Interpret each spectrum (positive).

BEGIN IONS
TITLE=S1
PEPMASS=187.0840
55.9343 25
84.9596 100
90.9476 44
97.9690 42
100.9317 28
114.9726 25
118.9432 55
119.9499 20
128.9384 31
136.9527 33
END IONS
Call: Composition C9H12N2NaO+; not identified further. Another ion of the same compound would help confirm this. Much of the strong signal is not assigned to this ion. Retention 259 s.

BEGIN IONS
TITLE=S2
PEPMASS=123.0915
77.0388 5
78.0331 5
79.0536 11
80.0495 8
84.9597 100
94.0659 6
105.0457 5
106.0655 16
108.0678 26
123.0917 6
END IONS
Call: Ion C7H11N2+, likely [M+H]+ of C7H10N2; structure open. Much of the strong signal is not assigned to this ion. Retention 260 s.

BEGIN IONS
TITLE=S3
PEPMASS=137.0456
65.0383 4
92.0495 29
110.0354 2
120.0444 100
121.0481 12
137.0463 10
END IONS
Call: Ion C5H5N4O+, likely [M+H]+ of C5H4N4O; structure open. Retention 262 s.

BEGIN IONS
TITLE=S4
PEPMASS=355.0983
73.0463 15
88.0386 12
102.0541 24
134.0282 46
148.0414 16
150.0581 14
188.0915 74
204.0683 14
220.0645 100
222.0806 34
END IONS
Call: No formula scored well. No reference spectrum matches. Retention 267 s.

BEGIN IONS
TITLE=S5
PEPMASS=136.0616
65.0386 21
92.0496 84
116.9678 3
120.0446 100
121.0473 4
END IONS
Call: Best ion formula, uncertain: C5H6N5+. Much of the strong signal is not assigned to this ion. Retention 267 s.

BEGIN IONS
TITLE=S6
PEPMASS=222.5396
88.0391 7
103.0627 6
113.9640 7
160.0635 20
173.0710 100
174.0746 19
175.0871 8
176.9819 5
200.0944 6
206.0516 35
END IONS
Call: No formula scored well. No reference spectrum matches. Retention 273 s.

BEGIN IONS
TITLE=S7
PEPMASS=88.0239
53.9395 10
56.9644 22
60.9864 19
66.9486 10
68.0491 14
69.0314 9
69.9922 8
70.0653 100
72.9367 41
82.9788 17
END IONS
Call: No formula scored well. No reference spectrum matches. Retention 281 s.

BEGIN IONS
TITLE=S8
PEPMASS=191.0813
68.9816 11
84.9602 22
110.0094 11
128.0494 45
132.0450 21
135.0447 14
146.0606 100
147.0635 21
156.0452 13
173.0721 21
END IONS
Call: Best ion formula, uncertain: C10H11N2O2+. This spectrum alone may not be enough to confirm it. Estimated probability 0.73. Retention 298 s.
Peaks: 128.0494 C9H6N+ (CH5NO2 lost) | 132.0450 C8H6NO+ (C2H5NO lost) | 135.0447 C8H7O2+ (C2H4N2 lost) | 146.0606 C9H8NO+ (CH3NO lost) | 156.0452 C10H6NO+ (H2O + NH3 lost) | 173.0721 C10H9N2O+ (H2O lost)

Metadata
Organism: Pseudomonas protegens
MS platform: maXis
Preparation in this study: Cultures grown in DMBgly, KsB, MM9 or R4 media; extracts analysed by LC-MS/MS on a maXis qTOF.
Strain: Pf5
Medium: DMBgly
Title: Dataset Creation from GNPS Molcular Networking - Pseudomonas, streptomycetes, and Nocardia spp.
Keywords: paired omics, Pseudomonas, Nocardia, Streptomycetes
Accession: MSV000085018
